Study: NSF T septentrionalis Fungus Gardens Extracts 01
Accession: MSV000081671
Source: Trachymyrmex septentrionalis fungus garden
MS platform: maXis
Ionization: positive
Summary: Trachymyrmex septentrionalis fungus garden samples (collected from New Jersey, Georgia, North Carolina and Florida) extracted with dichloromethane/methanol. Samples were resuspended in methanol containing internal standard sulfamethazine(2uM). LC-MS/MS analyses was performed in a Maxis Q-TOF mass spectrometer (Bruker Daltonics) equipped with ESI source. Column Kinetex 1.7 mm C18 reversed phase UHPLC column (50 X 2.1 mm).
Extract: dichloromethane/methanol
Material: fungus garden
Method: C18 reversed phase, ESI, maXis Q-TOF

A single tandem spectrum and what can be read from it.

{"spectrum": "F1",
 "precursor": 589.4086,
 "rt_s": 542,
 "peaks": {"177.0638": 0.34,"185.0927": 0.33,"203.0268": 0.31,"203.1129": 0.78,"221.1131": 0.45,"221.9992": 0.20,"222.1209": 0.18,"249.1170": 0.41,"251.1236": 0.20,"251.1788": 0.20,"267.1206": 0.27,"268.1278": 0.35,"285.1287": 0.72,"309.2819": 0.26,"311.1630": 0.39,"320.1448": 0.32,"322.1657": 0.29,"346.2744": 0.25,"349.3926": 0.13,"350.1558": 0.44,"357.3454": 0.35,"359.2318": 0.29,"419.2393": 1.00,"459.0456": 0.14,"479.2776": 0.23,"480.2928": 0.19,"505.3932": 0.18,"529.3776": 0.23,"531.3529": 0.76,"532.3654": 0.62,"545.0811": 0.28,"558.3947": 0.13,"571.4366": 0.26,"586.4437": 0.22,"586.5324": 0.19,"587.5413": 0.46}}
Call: Tentative composition C35H57O7+. A better scan would help confirm this. Much of the strong signal is not assigned to this ion.
